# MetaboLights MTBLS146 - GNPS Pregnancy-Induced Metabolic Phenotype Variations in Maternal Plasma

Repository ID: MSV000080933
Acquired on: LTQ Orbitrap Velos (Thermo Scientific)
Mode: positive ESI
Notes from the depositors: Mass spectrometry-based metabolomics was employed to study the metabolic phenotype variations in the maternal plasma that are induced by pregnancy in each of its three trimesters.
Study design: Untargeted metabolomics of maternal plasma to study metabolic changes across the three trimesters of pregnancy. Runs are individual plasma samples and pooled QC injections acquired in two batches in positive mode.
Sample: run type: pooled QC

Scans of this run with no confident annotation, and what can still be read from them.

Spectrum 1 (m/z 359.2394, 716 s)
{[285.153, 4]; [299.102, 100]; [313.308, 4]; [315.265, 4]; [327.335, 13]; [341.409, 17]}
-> Likely siloxane background ion. A better scan would help confirm this.

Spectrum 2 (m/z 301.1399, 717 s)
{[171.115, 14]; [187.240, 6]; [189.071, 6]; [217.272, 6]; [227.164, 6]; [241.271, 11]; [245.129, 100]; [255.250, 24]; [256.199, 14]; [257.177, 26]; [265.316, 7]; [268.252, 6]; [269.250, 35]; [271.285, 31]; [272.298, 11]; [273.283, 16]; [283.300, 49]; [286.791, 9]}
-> The ion is C16H22NaO4+. Another ion of the same compound would help confirm this. Some main peaks are unassigned, so the spectrum may be mixed.

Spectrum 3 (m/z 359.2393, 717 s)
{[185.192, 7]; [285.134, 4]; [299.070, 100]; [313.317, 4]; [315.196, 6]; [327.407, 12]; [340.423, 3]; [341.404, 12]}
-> Likely siloxane background ion. A better scan would help confirm this.

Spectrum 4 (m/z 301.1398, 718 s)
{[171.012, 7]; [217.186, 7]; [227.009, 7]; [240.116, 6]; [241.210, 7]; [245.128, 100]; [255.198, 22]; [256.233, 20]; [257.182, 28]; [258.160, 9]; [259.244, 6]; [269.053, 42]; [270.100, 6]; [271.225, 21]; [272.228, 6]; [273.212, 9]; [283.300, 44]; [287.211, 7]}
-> The ion is C16H22NaO4+. Another ion of the same compound would help confirm this. Some main peaks are unassigned, so the spectrum may be mixed.

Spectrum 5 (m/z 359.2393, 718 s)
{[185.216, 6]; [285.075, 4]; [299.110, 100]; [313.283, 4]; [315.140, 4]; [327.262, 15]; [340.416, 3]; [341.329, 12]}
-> Likely siloxane background ion. A better scan would help confirm this.

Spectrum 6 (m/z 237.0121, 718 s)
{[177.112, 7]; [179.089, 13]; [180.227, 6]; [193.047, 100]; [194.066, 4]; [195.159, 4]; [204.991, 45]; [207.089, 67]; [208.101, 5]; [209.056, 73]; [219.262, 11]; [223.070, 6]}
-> Likely inorganic or metal-containing ion. A better scan would help confirm this.

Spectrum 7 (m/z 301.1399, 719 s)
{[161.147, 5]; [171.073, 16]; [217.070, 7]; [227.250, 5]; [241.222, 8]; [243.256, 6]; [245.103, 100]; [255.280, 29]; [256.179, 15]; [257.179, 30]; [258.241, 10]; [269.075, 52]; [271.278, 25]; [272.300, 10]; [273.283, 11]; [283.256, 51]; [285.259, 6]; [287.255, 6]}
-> The ion is C16H22NaO4+. Another ion of the same compound would help confirm this. Some main peaks are unassigned, so the spectrum may be mixed.

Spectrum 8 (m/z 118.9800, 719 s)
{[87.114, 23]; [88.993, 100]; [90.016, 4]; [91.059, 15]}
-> Likely inorganic or metal-containing ion. A better scan would help confirm this.
